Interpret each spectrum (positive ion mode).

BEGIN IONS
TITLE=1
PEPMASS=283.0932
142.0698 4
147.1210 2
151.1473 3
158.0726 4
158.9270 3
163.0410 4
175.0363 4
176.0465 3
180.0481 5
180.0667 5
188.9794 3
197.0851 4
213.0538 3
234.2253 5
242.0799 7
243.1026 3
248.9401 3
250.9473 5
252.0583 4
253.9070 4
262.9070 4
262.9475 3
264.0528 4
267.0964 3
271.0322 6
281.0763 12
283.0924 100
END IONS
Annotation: The ion is C15H16NaO4+. This ion alone may not settle the call. Eluted at 306 s.

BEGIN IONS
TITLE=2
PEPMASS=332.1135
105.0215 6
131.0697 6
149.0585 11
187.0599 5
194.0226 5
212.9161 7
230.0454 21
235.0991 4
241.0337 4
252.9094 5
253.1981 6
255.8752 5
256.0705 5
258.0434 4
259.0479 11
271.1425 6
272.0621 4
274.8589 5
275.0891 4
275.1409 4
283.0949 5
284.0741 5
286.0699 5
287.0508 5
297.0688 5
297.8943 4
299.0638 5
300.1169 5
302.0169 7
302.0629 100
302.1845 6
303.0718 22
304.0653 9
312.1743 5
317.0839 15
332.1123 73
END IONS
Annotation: Best ion formula, uncertain: C17H18NO6+. Estimated probability 0.58. Eluted at 308 s.
Peaks: 332.1123: C17H18NO6+ (precursor); 302.0629: C15H12NO6+; 286.0699: C15H12NO5+; 275.0891: C15H15O5+; 230.0454: C12H8NO4+; 187.0599: C8H11O5+; 149.0585: C9H9O2+; 131.0697: C6H11O3+

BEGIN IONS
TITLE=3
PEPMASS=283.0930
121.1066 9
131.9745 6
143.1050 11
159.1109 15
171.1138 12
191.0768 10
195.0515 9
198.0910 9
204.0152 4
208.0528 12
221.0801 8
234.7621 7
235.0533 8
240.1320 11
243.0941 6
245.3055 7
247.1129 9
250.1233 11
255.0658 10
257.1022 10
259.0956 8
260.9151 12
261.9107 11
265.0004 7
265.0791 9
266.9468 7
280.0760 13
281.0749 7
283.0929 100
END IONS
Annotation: The ion is C15H16NaO4+. This ion alone may not settle the call. Eluted at 308 s.

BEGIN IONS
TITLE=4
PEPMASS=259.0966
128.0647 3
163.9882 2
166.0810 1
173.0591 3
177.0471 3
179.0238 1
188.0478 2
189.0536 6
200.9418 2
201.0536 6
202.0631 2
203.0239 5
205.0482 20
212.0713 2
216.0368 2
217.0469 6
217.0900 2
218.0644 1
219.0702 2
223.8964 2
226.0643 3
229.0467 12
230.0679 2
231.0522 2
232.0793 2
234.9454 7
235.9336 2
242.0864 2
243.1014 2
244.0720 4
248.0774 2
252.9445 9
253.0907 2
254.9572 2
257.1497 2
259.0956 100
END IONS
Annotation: Likely formula C15H14O4 ([M+H]+, ion C15H15O4+). Eluted at 309 s.

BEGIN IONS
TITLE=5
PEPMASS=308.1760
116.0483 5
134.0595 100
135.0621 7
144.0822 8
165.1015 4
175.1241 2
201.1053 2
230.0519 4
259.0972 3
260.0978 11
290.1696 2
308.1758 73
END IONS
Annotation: Likely formula C19H21N3O ([M+H]+, ion C19H22N3O+). A better scan would help confirm this. Estimated probability 0.85. Eluted at 311 s.
Ranked candidates for C19H21N3O [M+H]+: Evodiamide, CNc1ccccc1C(=O)N(C)CCc1c[nH]c2ccccc12 (16%); not listed (84%)
Peaks: 308.1758: C19H22N3O+ (precursor); 165.1015: C9H13N2O+; 134.0595: C8H8NO+; 116.0483: C8H6N+

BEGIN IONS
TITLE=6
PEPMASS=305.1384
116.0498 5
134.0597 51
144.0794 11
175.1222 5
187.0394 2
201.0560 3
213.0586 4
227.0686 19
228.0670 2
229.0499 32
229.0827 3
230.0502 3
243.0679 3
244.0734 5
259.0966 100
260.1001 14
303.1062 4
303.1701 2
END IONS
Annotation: Likely formula C17H20O5 ([M+H]+, ion C17H21O5+). Likely class: Coumarins and derivatives. Estimated probability 0.87. Eluted at 311 s.
Peaks: 259.0966: C15H15O4+; 227.0686: C14H11O3+

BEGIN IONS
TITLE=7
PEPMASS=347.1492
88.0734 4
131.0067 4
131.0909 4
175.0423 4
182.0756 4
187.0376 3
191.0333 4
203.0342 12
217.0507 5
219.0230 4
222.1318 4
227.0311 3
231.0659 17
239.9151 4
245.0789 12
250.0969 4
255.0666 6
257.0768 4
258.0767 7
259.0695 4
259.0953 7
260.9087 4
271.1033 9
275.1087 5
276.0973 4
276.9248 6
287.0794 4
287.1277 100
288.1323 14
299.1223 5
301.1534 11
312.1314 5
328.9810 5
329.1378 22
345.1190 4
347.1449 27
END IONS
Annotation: Best ion formula, uncertain: C19H23O6+. Estimated probability 0.77. Eluted at 312 s.
Peaks: 347.1449: C19H23O6+ (precursor); 329.1378: C19H21O5+; 287.1277: C17H19O4+; 259.0953: C15H15O4+; 245.0789: C14H13O4+; 231.0659: C13H11O4+; 217.0507: C12H9O4+; 203.0342: C11H7O4+

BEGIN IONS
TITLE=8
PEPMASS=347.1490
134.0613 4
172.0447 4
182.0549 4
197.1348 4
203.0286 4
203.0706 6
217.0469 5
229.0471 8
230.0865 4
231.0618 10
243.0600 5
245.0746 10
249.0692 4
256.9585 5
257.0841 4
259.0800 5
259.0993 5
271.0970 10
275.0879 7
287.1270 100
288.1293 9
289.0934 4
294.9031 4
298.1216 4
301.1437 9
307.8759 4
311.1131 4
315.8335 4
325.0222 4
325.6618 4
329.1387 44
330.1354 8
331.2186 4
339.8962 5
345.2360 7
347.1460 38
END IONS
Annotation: Likely formula C19H22O6 ([M+H]+, ion C19H23O6+). A better scan would help confirm this. Estimated probability 0.75. Eluted at 313 s.
Ranked candidates for C19H22O6 [M+H]+: COc1cc2c(c3oc(=O)c(CCC(=O)O)c(C)c13)CCC(C)(C)O2 (16%); CCCc1cc(=O)oc2c(C(=O)CC(C)C)c(O)c3c(c12)OC(O)C3 (3%); not listed (81%)
Peaks: 347.1460: C19H23O6+ (precursor); 329.1387: C19H21O5+; 301.1437: C18H21O4+; 287.1270: C17H19O4+; 271.0970: C16H15O4+; 229.0471: C13H9O4+; 203.0706: C12H11O3+

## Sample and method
Source: Citrus sinensis
Acquired on: maXis 4G
Preparation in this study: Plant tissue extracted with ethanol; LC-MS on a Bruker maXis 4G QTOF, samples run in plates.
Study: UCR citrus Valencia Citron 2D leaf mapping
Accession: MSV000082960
